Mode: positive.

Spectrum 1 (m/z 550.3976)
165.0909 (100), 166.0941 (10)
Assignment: Tentative composition C32H56NO4S+. Estimated probability 0.58. RT 525 s.

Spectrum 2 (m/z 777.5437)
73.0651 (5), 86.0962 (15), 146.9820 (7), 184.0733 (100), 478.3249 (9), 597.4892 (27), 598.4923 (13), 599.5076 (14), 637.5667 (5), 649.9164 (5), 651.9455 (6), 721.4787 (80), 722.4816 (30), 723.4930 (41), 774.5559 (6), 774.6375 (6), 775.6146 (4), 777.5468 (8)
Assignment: Neutral losses: C4H8 to 721.4787. Small ions: 86.0962 C5H12N+, 73.0651 C4H9O+. RT 468 s.

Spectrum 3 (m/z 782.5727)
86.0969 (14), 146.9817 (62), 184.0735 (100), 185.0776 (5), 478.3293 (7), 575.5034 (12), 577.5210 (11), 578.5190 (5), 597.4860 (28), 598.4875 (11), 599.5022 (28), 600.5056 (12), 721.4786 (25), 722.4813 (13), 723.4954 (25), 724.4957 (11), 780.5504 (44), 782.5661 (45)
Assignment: Tentative composition C42H82NNaO8P+. Likely class: Glycerophospholipids. Estimated probability 0.86. RT 460 s.

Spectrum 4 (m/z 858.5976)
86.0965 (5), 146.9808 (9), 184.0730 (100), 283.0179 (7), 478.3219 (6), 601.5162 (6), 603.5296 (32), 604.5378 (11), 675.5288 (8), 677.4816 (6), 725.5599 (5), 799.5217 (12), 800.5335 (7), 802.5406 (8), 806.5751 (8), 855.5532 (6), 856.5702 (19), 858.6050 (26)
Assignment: Tentative composition C48H84NNaO8P+. What was isolated is the M+2 isotope of that ion. Estimated probability 0.66. RT 522 s.

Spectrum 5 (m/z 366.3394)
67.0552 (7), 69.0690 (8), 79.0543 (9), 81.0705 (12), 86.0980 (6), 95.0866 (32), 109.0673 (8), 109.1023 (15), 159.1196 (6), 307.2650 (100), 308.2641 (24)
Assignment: Tentative composition C23H44NO2+. The call may need more than this one scan. RT 419 s.

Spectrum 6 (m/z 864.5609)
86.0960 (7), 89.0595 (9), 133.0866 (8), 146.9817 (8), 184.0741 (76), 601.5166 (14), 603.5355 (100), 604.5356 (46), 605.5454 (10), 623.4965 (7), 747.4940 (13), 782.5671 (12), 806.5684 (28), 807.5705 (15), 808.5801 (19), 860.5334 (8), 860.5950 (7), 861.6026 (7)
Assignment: Small ions: 133.0866 C6H13O3+, 89.0595 C4H9O2+, 86.0960 C5H12N+. RT 534 s.

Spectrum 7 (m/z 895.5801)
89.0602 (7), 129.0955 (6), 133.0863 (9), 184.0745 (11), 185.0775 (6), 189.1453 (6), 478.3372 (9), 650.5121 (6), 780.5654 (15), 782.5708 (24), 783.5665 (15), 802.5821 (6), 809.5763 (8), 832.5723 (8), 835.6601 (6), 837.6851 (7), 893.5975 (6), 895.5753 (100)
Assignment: Neutral losses: C3H2O3 to 809.5763. Small ions: 133.0863 C6H13O3+, 89.0602 C4H9O2+. RT 517 s.

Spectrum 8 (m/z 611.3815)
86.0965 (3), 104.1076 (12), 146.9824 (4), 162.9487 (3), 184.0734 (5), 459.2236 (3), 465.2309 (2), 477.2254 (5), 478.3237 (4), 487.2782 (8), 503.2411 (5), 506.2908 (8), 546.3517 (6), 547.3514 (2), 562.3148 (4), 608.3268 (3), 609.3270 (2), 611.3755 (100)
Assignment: Small ions: 104.1076 C5H14NO+, 86.0965 C5H12N+. RT 418 s.

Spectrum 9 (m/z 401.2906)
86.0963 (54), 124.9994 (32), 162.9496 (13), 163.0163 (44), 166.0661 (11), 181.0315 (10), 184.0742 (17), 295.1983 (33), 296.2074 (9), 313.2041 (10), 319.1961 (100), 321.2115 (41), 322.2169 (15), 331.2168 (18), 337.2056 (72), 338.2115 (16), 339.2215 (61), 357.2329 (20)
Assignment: Small ions: 166.0661 C12H8N+, 86.0963 C5H12N+. RT 423 s.

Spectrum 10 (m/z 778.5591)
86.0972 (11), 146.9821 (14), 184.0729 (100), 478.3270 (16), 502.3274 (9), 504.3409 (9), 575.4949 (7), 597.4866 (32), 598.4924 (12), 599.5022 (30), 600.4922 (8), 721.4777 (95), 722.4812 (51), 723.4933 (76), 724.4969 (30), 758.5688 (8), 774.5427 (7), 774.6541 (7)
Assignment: Small ions: 86.0972 C5H12N+. RT 472 s.

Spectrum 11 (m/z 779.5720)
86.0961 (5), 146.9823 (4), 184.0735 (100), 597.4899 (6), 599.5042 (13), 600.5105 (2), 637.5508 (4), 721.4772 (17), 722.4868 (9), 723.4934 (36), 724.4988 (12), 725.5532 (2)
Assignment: Neutral losses: C6H12O6 to 599.5042. Small ions: 86.0961 C5H12N+. RT 507 s.

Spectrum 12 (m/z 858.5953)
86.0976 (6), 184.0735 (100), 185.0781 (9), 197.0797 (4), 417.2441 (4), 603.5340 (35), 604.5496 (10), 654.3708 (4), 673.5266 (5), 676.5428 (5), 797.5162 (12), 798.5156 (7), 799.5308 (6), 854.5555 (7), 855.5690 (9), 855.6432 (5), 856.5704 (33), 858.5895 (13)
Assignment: Tentative composition C48H84NNaO8P+. What was isolated is the M+2 isotope of that ion. Estimated probability 0.76. RT 560 s.

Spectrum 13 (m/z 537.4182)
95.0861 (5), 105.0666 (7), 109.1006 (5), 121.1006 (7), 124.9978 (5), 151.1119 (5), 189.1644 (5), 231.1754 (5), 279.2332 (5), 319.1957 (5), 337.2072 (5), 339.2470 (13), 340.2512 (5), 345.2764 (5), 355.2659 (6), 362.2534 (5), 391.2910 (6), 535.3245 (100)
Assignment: Small ions: 151.1119 C10H15O+, 105.0666 C3H9N2O2+. RT 491 s.

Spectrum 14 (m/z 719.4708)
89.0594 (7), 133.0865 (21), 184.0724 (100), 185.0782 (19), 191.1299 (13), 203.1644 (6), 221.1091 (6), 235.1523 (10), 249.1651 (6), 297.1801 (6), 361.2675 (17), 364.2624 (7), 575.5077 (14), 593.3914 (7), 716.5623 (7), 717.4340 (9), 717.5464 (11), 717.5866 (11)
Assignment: Small ions: 133.0865 C6H13O3+, 89.0594 C4H9O2+. RT 538 s.

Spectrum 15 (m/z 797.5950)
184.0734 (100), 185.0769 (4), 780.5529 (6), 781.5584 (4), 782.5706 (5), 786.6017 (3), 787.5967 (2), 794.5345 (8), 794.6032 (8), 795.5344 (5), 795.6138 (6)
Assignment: Tentative composition C45H83NO8P+. RT 560 s.

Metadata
Sample origin: Homo sapiens
MS platform: maXis
Run details: clinical group: inflammatory bowel disease; material: blood serum
Dataset: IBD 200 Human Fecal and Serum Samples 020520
